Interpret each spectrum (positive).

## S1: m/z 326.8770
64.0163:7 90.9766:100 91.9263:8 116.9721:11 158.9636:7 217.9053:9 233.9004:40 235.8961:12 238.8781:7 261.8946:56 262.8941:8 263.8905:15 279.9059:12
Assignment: Reads as inorganic or metal-containing ion. Observed at 9.6 min.

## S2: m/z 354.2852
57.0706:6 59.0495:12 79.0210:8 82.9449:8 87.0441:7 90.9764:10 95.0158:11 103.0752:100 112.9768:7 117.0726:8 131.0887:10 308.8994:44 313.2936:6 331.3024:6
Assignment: Best ion formula, uncertain: C17H40NO6+. A better scan would help confirm this. Observed at 9.7 min.
Peak assignments: 103.0752: C5H11O2+; 87.0441: C4H7O2+; 59.0495: C3H7O+; 57.0706: C4H9+
Structure candidates for C17H36O6 [M+NH4]+, most likely first: CCCCOCCOCCOCOCCOCCOCCCC 13%; CCCCCCOCCOCCOCCOCCOCCOC 4%; not listed 83%

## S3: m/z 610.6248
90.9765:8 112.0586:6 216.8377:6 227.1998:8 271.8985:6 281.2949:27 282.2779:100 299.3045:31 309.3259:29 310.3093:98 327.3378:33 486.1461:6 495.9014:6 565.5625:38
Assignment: Neutral losses: C2H7N to 565.5625. Candidate ion formulas, none certain: C38H80N3O2+ (64% of fragment height). Observed at 9.7 min.

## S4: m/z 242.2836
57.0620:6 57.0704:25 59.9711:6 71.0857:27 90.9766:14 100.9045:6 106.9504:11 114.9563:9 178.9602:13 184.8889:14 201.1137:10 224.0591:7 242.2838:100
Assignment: The ion is C16H36N+. Observed at 9.8 min.

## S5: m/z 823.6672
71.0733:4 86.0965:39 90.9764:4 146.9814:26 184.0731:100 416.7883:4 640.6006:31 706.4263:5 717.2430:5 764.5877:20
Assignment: Best ion formula, uncertain: C46H93N2NaO6P+. Observed at 9.8 min.
Peak assignments: 764.5877: C43H84NNaO6P+ (loss of C3H9N); 86.0965: C5H12N+

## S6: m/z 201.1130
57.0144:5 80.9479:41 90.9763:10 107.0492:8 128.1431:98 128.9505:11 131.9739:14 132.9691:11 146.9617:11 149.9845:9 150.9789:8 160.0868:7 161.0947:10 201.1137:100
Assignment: Best ion formula, uncertain: C11H13N4+. The call may need more than this one scan. Much of the strong signal is not assigned to this ion. Observed at 9.8 min.

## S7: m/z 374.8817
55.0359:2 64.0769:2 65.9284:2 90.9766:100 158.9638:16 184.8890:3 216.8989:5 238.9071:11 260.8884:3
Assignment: Reads as inorganic or metal-containing ion. Observed at 9.9 min.

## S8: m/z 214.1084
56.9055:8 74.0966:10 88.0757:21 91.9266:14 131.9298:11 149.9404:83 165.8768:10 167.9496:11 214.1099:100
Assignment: Unknown. Observed at 9.9 min.

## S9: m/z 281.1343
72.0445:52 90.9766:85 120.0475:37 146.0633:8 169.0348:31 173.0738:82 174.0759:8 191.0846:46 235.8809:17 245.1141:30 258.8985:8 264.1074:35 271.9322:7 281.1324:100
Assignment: Neutral losses: NH3 to 264.1074, 2 H2O to 245.1141. Observed at 10.0 min.

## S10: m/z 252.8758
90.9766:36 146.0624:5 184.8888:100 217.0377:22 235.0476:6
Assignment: Reads as inorganic or metal-containing ion. Observed at 10.0 min.

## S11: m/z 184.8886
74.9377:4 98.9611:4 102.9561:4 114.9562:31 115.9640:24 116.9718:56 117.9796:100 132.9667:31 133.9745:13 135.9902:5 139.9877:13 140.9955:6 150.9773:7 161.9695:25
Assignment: Reads as inorganic or metal-containing ion. Observed at 10.0 min.

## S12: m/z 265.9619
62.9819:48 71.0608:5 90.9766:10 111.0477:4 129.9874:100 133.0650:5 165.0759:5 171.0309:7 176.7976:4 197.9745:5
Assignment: Reads as inorganic or metal-containing ion. Observed at 10.0 min.

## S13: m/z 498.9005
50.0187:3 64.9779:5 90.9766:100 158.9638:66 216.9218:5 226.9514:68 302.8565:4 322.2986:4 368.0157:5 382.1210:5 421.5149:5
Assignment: Probably not a sample metabolite as such: salt cluster ion, C7H3O10F6Na6+. Observed at 10.0 min.

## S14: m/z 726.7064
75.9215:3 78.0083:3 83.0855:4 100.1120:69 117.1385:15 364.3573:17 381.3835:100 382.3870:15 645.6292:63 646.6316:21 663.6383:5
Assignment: Not annotated. Observed at 10.0 min.

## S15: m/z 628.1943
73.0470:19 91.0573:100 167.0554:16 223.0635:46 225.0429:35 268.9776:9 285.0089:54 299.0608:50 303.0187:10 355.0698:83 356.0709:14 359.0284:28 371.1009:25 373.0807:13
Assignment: Reads as siloxane background ion. Observed at 10.1 min.

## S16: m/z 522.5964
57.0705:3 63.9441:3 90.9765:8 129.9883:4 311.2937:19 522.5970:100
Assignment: Best ion formula, uncertain: C36H76N+. Observed at 10.1 min.

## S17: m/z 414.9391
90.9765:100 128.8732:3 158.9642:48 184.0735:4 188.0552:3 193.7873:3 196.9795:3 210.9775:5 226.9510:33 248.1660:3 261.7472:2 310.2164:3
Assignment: Reads as inorganic or metal-containing ion. Observed at 10.2 min.

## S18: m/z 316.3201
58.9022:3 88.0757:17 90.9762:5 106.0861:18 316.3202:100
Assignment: Best ion formula, uncertain: C19H42NO2+. Observed at 10.4 min.
Peak assignments: 316.3202: C19H42NO2+ precursor; 106.0861: C4H12NO2+; 88.0757: C4H10NO+
Structure candidates for C19H38O2 [M+NH4]+, most likely first: FA 19:0, CCCCCCCCCCCCCCCCCCC(=O)O 30%; not listed 70%

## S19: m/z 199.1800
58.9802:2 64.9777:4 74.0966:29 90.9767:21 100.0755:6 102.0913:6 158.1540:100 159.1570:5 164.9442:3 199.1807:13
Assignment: Best ion formula, uncertain: C11H23N2O+. Observed at 10.4 min.
Peak assignments: 199.1807: C11H23N2O+ precursor; 158.1540: C9H20NO+ (loss of C2H3N); 102.0913: C5H12NO+ (loss of C6H11N); 100.0755: C5H10NO+ (loss of C6H13N); 74.0966: C4H12N+ (loss of C7H11NO)

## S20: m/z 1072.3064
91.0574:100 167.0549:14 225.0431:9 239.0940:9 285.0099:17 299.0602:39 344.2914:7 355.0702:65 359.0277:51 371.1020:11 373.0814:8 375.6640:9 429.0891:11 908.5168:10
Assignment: Reads as siloxane background ion. Observed at 10.8 min.

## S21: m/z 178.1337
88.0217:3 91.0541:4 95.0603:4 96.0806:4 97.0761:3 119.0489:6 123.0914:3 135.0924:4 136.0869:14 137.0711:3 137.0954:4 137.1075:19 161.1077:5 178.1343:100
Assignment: The ion is C10H16N3+. A better scan would help confirm this. Observed at 12.7 min.
Peak assignments: 178.1343: C10H16N3+ precursor; 161.1077: C10H13N2+ (loss of NH3); 137.1075: C8H13N2+ (loss of C2H3N); 136.0869: C7H10N3+ (loss of C3H6); 135.0924: C8H11N2+ (loss of C2H5N); 123.0914: C7H11N2+ (loss of C3H5N); 97.0761: C5H9N2+ (loss of C5H7N); 96.0806: C6H10N+ (loss of C4H6N2); 95.0603: C5H7N2+ (loss of C5H9N); 91.0541: C7H7+ (loss of C3H9N3)

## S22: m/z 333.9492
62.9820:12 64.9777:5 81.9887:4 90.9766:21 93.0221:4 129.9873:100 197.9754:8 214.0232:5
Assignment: Reads as inorganic or metal-containing ion. Observed at 12.7 min.

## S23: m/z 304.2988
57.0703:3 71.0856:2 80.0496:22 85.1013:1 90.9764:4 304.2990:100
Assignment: [M]+ of C21H38N; probably Cetylpyridinium, CCCCCCCCCCCCCCCC[n+]1ccccc1 or a near isomer. Class: Pyridines and derivatives. Observed at 12.7 min.
Peak assignments: 304.2990: C21H38N+ precursor; 80.0496: C5H6N+; 71.0856: C5H11+; 57.0703: C4H9+
Structure candidates for C21H38N [M]+, most likely first: Cetylpyridinium, CCCCCCCCCCCCCCCC[n+]1ccccc1 47%; not listed 53%

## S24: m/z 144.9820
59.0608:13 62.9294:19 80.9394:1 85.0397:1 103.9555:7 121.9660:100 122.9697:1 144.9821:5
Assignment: Reads as inorganic or metal-containing ion. Observed at 12.7 min.

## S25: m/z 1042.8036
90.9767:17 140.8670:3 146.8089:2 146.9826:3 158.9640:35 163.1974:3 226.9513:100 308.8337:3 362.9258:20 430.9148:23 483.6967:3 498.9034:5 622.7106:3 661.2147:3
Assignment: Probably not a sample metabolite as such: salt cluster ion, C15H11O26F6Na14+. Observed at 12.8 min.

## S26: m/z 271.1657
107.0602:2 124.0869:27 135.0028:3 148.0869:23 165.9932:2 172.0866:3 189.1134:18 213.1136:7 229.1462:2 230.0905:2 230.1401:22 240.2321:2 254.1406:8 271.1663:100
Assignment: Best ion formula, uncertain: C14H19N6+. Observed at 12.8 min.
Peak assignments: 271.1663: C14H19N6+ precursor; 254.1406: C14H16N5+ (loss of NH3); 230.1401: C12H16N5+ (loss of C2H3N); 229.1462: C13H17N4+ (loss of CH2N2); 213.1136: C12H13N4+ (loss of C2H6N2); 189.1134: C10H13N4+ (loss of C4H6N2); 172.0866: C10H10N3+ (loss of C4H9N3); 148.0869: C8H10N3+ (loss of C6H9N3); 124.0869: C6H10N3+ (loss of C8H9N3); 107.0602: C6H7N2+ (loss of C8H12N4)

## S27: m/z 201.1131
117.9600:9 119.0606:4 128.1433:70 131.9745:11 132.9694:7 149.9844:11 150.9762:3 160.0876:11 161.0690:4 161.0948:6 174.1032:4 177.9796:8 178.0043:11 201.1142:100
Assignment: Best ion formula, uncertain: C11H13N4+. The call may need more than this one scan. Observed at 12.8 min.

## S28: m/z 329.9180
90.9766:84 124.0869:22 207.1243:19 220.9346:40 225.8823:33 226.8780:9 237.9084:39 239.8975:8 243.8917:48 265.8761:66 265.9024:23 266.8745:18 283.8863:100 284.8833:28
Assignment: Reads as inorganic or metal-containing ion. Observed at 12.9 min.

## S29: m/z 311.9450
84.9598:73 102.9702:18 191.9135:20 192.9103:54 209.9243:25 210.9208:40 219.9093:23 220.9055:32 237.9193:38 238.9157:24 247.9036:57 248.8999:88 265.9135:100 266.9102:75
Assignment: Reads as inorganic or metal-containing ion. Observed at 12.9 min.

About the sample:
Mass spectrometer: Q Exactive
Method: Luna 1.6 um C18 PS
Run type: blank
Data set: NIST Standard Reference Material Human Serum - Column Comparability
